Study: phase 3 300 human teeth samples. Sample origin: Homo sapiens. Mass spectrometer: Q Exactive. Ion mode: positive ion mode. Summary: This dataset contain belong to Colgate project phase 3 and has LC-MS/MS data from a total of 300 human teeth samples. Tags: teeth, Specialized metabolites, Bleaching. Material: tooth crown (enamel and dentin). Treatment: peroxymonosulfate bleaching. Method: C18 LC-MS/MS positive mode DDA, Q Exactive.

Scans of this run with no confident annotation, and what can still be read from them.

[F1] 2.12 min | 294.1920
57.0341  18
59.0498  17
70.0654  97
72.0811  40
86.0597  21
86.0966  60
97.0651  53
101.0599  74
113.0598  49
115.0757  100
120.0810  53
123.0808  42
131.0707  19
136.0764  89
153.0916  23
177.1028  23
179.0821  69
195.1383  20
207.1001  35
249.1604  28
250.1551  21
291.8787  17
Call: Low-mass fragments fit 131.0707 C6H11O3+, 115.0757 C6H11O2+, 101.0599 C5H9O2+, 86.0966 C5H12N+, 72.0811 C4H10N+, 70.0654 C4H8N+, 59.0498 C3H7O+, 57.0341 C3H5O+. Tentative formulas, best first: C13H28NO6+ (75% of fragment height). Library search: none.

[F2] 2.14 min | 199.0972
70.0656  8
72.0812  16
84.0810  9
93.0698  16 (C7H9+ (loss of C3H6O4))
95.0493  71 (C6H7O+ (loss of C4H8O3))
97.0651  22 (C6H9O+ (loss of C4H6O3))
99.0443  26 (C5H7O2+ (loss of C5H8O2))
107.0856  9 (C8H11+ (loss of C2H4O4))
111.0443  7 (C6H7O2+ (loss of C4H8O2))
111.0810  19 (C7H11O+ (loss of C3H4O3))
121.0651  8 (C8H9O+ (loss of C2H6O3))
123.0806  17 (C8H11O+ (loss of C2H4O3))
128.9507  7
130.9667  12
135.0808  43 (C9H11O+ (loss of CH2O2 + H2O))
139.0762  19 (C8H11O2+ (loss of C2H4O2))
140.1074  8
148.9772  7
153.0912  21 (C9H13O2+ (loss of CH2O2))
163.0757  39 (C10H11O2+ (loss of 2 H2O))
181.0863  100 (C10H13O3+ (loss of H2O))
182.1180  12
Call: Ion C10H15O4+, likely [M+H]+ of C10H14O4; structure open.

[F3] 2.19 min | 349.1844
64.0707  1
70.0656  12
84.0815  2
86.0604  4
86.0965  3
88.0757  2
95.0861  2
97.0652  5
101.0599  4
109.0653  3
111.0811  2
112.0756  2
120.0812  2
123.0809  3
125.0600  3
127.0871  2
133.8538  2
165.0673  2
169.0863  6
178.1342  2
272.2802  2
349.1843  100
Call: Low-mass fragments fit 169.0863 C9H13O3+, 127.0871 C6H11N2O+, 125.0600 C7H9O2+, 123.0809 C8H11O+, 120.0812 C8H10N+, 112.0756 C6H10NO+, 111.0811 C7H11O+, 109.0653 C7H9O+, 101.0599 C5H9O2+, 97.0652 C6H9O+, 95.0861 C7H11+, 88.0757 C4H10NO+, 86.0965 C5H12N+, 86.0604 C4H8NO+, 70.0656 C4H8N+. No confident formula. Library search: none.

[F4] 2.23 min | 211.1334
70.0655  9
71.0495  7 (C4H7O+ (loss of C8H12O2))
93.0700  7 (C7H9+ (loss of C5H10O3))
95.0493  100 (C6H7O+ (loss of C6H12O2))
99.0443  100 (C5H7O2+ (loss of C7H12O))
105.0338  25 (C7H5O+ (loss of C5H14O2))
109.0652  30 (C7H9O+ (loss of C5H10O2))
111.0807  8 (C7H11O+ (loss of C5H8O2))
123.0810  8 (C8H11O+ (loss of C4H8O2))
133.1015  6 (C10H13+ (loss of C2H6O3))
135.0807  15 (C9H11O+ (loss of C3H8O2))
138.0557  6
149.0600  50 (C9H9O2+ (loss of C3H10O))
151.0755  5 (C9H11O2+ (loss of C3H8O))
151.1123  11 (C10H15O+ (loss of C2H4O2))
153.0549  7 (C8H9O3+ (loss of C4H10))
153.0913  40 (C9H13O2+ (loss of C3H6O))
165.0913  6 (C10H13O2+ (loss of C2H6O))
169.1222  26 (C10H17O2+ (loss of C2H2O))
193.0980  8
194.0815  8
194.1181  10
Call: Ion C12H19O3+, likely [M+H]+ of C12H18O3; structure open.

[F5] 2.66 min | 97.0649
55.0185  2 (C3H3O+ (loss of C3H6))
55.0548  2 (C4H7+ (loss of C2H2O))
67.0547  3 (C5H7+ (loss of CH2O))
68.0577  2
69.0452  3
69.0704  10 (C5H9+ (loss of CO))
70.0292  3
73.9139  2
79.0545  15 (C6H7+ (loss of H2O))
80.0134  3
97.0650  100 (C6H9O+ precursor)
Call: Ion C6H9O+, likely [M+H]+ of C6H8O; structure open.
Chance of each structure for C6H8O [M+H]+: 13% 2-cyclohexen-1-one, O=C1C=CCCC1; 11% 3-methyl-2-cyclopenten-1-one, CC1=CC(=O)CC1; 6% CC1=CCCC1=O; 70% none of these

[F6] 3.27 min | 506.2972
70.0655  100 (C4H8N+)
72.0810  10 (C4H10N+)
86.0968  3
95.0853  3
97.0649  12 (C6H9O+)
99.0441  9 (C5H7O2+)
101.0600  6 (C5H9O2+)
109.0647  4
111.0806  5 (C7H11O+)
115.0759  7 (C6H11O2+)
120.0810  48 (C8H10N+)
123.0807  9 (C8H11O+)
166.0864  5 (C9H12NO2+)
169.0860  6 (C9H13O3+)
169.1337  39 (C9H17N2O+)
179.1048  3
197.1291  25 (C10H17N2O2+)
217.1338  63 (C13H17N2O+)
245.1286  33 (C14H17N2O2+)
263.1394  5 (C14H19N2O3+)
313.1542  15 (C16H19N5O2+•)
410.2102  4
Call: Tentative composition C25H40N5O6+.

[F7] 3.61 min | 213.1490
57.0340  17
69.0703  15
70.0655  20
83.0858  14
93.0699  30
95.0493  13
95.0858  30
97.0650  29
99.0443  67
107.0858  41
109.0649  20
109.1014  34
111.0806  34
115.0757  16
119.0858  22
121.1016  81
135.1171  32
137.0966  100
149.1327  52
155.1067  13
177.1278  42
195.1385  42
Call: Losses from the precursor: H2O to 195.1385, 2 H2O to 177.1278, CH2O2 + H2O to 149.1327. Low-mass fragments fit 155.1067 C9H15O2+, 149.1327 C11H17+, 137.0966 C9H13O+, 135.1171 C10H15+, 121.1016 C9H13+, 115.0757 C6H11O2+, 111.0806 C7H11O+, 109.1014 C8H13+, 109.0649 C7H9O+, 107.0858 C8H11+, 99.0443 C5H7O2+, 97.0650 C6H9O+, 95.0858 C7H11+, 95.0493 C6H7O+, 93.0699 C7H9+, 83.0858 C6H11+, 69.0703 C5H9+, 57.0340 C3H5O+. No confident formula. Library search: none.

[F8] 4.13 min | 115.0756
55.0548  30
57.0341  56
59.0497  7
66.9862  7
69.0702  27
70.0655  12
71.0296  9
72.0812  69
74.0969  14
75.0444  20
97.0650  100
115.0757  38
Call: Losses from the precursor: H2O to 97.0650, CH2O2 to 69.0702, C2H4O2 to 55.0548. Low-mass fragments fit 97.0650 C6H9O+, 75.0444 C3H7O2+, 70.0655 C4H8N+, 69.0702 C5H9+, 59.0497 C3H7O+, 57.0341 C3H5O+, 55.0548 C4H7+. No confident formula. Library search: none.
